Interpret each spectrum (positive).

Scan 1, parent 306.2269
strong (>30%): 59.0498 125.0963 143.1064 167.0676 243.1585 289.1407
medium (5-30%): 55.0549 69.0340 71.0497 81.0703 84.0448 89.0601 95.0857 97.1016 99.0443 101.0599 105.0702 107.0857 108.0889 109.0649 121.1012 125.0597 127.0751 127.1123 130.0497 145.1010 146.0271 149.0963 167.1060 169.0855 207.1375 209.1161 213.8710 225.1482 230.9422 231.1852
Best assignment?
Ion C15H32NO5+, likely [M+NH4]+ of C15H28O5; structure open. Elutes at 165 s.
Peaks: 55.0549: C4H7+; 59.0498: C3H7O+; 69.0340: C4H5O+; 71.0497: C4H7O+; 81.0703: C6H9+; 89.0601: C4H9O2+; 95.0857: C7H11+; 97.1016: C7H13+; 99.0443: C5H7O2+; 101.0599: C5H9O2+; 105.0702: C8H9+; 107.0857: C8H11+; 109.0649: C7H9O+; 121.1012: C9H13+; 125.0597: C7H9O2+; 125.0963: C8H13O+; 127.0751: C7H11O2+; 127.1123: C8H15O+; 143.1064: C8H15O2+; 145.1010: C11H13+; 149.0963: C10H13O+; 167.1060: C10H15O2+; 207.1375: C13H19O2+; 225.1482: C13H21O3+; 243.1585: C13H23O4+

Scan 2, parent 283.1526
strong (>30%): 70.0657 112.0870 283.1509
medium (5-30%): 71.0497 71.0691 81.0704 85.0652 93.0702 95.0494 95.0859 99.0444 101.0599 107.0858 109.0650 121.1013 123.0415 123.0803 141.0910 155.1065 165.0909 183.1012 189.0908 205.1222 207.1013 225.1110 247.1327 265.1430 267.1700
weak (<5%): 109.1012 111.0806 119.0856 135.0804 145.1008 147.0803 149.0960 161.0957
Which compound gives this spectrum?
Losses from the precursor: H2O to 265.1430, 2 H2O to 247.1327. Fragments with one fitting formula: 155.1065 C9H15O2+, 141.0910 C8H13O2+, 123.0803 C8H11O+, 121.1013 C9H13+, 112.0870 C5H10N3+, 109.0650 C7H9O+, 107.0858 C8H11+, 101.0599 C5H9O2+, 99.0444 C5H7O2+, 95.0859 C7H11+, 95.0494 C6H7O+, 93.0702 C7H9+, 85.0652 C5H9O+, 81.0704 C6H9+. Elutes at 165 s.

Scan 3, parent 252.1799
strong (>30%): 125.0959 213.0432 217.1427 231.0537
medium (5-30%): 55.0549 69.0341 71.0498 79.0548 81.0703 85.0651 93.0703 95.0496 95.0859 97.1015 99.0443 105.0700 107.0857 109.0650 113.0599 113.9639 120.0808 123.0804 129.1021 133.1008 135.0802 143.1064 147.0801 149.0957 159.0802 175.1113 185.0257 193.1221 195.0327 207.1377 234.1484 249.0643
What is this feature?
Tentative composition C11H26NO5+. Elutes at 158 s.
Peaks: 55.0549: C4H7+; 69.0341: C4H5O+; 71.0498: C4H7O+; 79.0548: C6H7+; 81.0703: C6H9+; 85.0651: C5H9O+; 93.0703: C7H9+; 95.0496: C6H7O+; 95.0859: C7H11+; 97.1015: C7H13+; 99.0443: C5H7O2+; 105.0700: C8H9+; 107.0857: C8H11+; 109.0650: C7H9O+; 113.0599: C6H9O2+; 123.0804: C8H11O+; 125.0959: C8H13O+; 133.1008: C10H13+; 135.0802: C9H11O+; 143.1064: C8H15O2+; 149.0957: C10H13O+; 217.1427: C11H21O4+

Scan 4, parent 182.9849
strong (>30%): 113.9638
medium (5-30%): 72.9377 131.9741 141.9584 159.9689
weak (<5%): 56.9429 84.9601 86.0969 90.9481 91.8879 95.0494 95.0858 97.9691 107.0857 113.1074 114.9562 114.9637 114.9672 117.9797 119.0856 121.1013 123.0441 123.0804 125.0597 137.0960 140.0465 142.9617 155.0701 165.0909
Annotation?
Likely inorganic or metal-containing ion. Elutes at 161 s.

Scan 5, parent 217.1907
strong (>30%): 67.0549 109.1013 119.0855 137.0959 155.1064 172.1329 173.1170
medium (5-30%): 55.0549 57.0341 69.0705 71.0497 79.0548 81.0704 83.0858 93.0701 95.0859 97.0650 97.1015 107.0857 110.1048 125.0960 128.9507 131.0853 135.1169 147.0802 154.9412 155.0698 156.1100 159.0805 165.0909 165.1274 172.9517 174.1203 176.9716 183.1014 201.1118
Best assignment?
Tentative composition C11H25N2O2+. This ion alone may not settle the call. Some main peaks are unassigned, so the spectrum may be mixed. Elutes at 159 s.

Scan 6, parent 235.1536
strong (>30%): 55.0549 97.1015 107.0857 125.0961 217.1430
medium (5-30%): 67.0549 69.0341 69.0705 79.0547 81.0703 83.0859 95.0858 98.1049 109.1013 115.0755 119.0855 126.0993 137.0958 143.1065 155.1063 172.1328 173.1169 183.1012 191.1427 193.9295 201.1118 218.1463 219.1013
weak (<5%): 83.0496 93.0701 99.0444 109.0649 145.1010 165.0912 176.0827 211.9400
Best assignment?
A weak lead: MG 8:0;O, C11H22O5, [M+H]+. Elutes at 158 s.
Peaks: 55.0549: C4H7+; 67.0549: C5H7+; 69.0341: C4H5O+; 69.0705: C5H9+; 79.0547: C6H7+; 81.0703: C6H9+; 83.0496: C5H7O+; 83.0859: C6H11+; 93.0701: C7H9+; 95.0858: C7H11+; 97.1015: C7H13+; 99.0444: C5H7O2+; 107.0857: C8H11+; 109.0649: C7H9O+; 109.1013: C8H13+; 115.0755: C6H11O2+; 119.0855: C9H11+; 125.0961: C8H13O+; 137.0958: C9H13O+; 143.1065: C8H15O2+; 145.1010: C11H13+; 155.1063: C9H15O2+; 165.0912: C10H13O2+; 173.1169: C9H17O3+; 183.1012: C10H15O3+; 201.1118: C10H17O4+; 217.1430: C11H21O4+

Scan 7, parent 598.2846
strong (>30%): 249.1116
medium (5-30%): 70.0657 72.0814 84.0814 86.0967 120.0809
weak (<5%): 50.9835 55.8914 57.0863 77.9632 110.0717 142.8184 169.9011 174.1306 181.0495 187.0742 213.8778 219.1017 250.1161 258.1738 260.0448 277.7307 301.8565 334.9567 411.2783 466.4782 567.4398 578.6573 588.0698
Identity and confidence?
Ion C28H41N5NaO8+, likely [M+Na]+ of C28H41N5O8; structure open. This ion alone may not settle the call. Elutes at 167 s.
Peaks: 70.0657: C4H8N+; 72.0814: C4H10N+; 84.0814: C5H10N+; 86.0967: C5H12N+; 110.0717: C5H8N3+; 120.0809: C8H10N+; 219.1017: C13H15O3+

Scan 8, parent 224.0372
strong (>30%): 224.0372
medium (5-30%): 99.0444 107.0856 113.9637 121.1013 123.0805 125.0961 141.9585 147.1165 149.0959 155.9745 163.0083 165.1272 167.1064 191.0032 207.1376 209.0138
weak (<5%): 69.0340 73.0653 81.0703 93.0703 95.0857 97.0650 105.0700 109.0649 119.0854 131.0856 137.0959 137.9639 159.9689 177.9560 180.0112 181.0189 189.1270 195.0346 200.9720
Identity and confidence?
The ion is C10H10NO3S+. This scan alone may not settle the call. Elutes at 163 s.

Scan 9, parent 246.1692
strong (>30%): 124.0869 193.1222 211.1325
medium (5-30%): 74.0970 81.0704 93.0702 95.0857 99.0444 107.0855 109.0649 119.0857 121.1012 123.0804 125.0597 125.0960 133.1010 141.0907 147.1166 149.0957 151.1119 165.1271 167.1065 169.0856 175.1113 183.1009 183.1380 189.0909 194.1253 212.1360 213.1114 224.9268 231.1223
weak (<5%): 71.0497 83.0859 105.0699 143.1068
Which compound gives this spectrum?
The ion is C12H24NO4+. Elutes at 163 s.
Peaks: 71.0497: C4H7O+; 81.0704: C6H9+; 83.0859: C6H11+; 93.0702: C7H9+; 95.0857: C7H11+; 99.0444: C5H7O2+; 105.0699: C8H9+; 107.0855: C8H11+; 109.0649: C7H9O+; 119.0857: C9H11+; 121.1012: C9H13+; 123.0804: C8H11O+; 125.0597: C7H9O2+; 125.0960: C8H13O+; 133.1010: C10H13+; 141.0907: C8H13O2+; 143.1068: C8H15O2+; 147.1166: C11H15+; 149.0957: C10H13O+; 151.1119: C10H15O+; 165.1271: C11H17O+; 167.1065: C10H15O2+; 169.0856: C9H13O3+; 175.1113: C12H15O+; 183.1009: C10H15O3+; 183.1380: C11H19O2+; 193.1222: C12H17O2+; 211.1325: C12H19O3+

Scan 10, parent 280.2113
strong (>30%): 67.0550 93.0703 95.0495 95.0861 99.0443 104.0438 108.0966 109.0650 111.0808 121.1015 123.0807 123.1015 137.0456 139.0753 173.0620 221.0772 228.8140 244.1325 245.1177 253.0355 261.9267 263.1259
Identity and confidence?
Tentative composition C13H30NO5+. This ion alone may not settle the call. Elutes at 158 s.

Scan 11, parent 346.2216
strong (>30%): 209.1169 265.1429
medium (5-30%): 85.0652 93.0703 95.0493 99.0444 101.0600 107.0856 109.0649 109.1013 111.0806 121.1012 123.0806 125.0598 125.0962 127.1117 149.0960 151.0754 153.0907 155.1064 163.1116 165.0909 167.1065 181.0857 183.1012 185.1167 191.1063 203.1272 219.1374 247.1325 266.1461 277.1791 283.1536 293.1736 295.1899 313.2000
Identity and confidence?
Ion C17H32NO6+, likely [M+NH4]+ of C17H28O6; structure open. Elutes at 165 s.
Peaks: 85.0652: C5H9O+; 93.0703: C7H9+; 95.0493: C6H7O+; 99.0444: C5H7O2+; 101.0600: C5H9O2+; 107.0856: C8H11+; 109.0649: C7H9O+; 109.1013: C8H13+; 111.0806: C7H11O+; 121.1012: C9H13+; 123.0806: C8H11O+; 125.0598: C7H9O2+; 125.0962: C8H13O+; 127.1117: C8H15O+; 149.0960: C10H13O+; 151.0754: C9H11O2+; 153.0907: C9H13O2+; 155.1064: C9H15O2+; 163.1116: C11H15O+; 165.0909: C10H13O2+; 167.1065: C10H15O2+; 181.0857: C10H13O3+; 183.1012: C10H15O3+; 185.1167: C10H17O3+; 203.1272: C10H19O4+; 219.1374: C14H19O2+; 247.1325: C15H19O3+; 265.1429: C15H21O4+; 283.1536: C15H23O5+

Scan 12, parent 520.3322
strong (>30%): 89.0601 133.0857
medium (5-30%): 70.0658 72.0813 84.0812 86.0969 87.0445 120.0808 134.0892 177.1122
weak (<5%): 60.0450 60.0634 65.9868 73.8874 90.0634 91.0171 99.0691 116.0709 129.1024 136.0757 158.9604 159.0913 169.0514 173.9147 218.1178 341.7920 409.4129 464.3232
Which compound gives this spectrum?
Tentative composition C22H50NO12+. Elutes at 160 s.
Peaks: 87.0445: C4H7O2+; 89.0601: C4H9O2+; 133.0857: C6H13O3+; 177.1122: C8H17O4+

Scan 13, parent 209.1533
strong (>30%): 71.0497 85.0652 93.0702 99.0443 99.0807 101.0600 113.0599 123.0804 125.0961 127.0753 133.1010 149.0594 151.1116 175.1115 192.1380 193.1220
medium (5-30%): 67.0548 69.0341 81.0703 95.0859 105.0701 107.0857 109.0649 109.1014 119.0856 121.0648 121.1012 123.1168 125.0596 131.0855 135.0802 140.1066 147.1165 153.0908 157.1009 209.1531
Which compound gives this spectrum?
Ion C13H21O2+, likely [M+H]+ of C13H20O2; structure open. Elutes at 162 s.
Peaks: 67.0548: C5H7+; 69.0341: C4H5O+; 71.0497: C4H7O+; 81.0703: C6H9+; 85.0652: C5H9O+; 93.0702: C7H9+; 95.0859: C7H11+; 99.0443: C5H7O2+; 99.0807: C6H11O+; 101.0600: C5H9O2+; 105.0701: C8H9+; 107.0857: C8H11+; 109.0649: C7H9O+; 109.1014: C8H13+; 113.0599: C6H9O2+; 119.0856: C9H11+; 121.0648: C8H9O+; 121.1012: C9H13+; 123.0804: C8H11O+; 123.1168: C9H15+; 125.0596: C7H9O2+; 125.0961: C8H13O+; 127.0753: C7H11O2+; 131.0855: C10H11+; 133.1010: C10H13+; 135.0802: C9H11O+; 147.1165: C11H15+; 151.1116: C10H15O+; 153.0908: C9H13O2+; 157.1009: C12H13+; 175.1115: C12H15O+; 193.1220: C12H17O2+; 209.1531: precursor
Chance of each structure for C13H20O2 [M+H]+: CC(=O)C=CC12OC1(C)CCCC2(C)C 0.18; hydroxy-beta-ionone, CC(=O)C=CC1=C(C)CC(O)CC1(C)C 0.08; not listed 0.74

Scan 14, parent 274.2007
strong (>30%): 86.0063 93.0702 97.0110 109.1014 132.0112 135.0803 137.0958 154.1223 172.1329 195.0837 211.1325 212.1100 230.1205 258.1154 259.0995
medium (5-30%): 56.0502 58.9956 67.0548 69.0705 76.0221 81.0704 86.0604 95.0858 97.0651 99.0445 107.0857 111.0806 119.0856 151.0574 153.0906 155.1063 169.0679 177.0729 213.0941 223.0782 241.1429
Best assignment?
Tentative composition C14H28NO4+. This scan alone may not settle the call. Some main peaks are unassigned, so the spectrum may be mixed. Elutes at 159 s.

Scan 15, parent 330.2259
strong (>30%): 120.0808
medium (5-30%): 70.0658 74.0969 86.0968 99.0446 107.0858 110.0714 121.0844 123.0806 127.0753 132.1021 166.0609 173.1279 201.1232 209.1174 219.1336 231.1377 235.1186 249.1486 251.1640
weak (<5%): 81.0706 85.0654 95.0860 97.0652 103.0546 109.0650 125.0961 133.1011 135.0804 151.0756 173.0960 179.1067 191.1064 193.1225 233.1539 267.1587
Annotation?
Tentative composition C17H32NO5+. This scan alone may not settle the call. Elutes at 158 s.
Peaks: 70.0658: C4H8N+; 74.0969: C4H12N+; 86.0968: C5H12N+; 99.0446: C5H7O2+; 103.0546: C8H7+; 107.0858: C8H11+; 109.0650: C7H9O+; 120.0808: C8H10N+; 123.0806: C8H11O+; 127.0753: C7H11O2+; 132.1021: C6H14NO2+; 133.1011: C10H13+; 231.1377: C15H19O2+; 249.1486: C15H21O3+; 251.1640: C15H23O3+; 267.1587: C15H23O4+

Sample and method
Organism: Homo sapiens
Mass spectrometer: Q Exactive
Study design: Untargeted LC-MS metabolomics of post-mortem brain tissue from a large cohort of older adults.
Sample: material: brain tissue
Dataset: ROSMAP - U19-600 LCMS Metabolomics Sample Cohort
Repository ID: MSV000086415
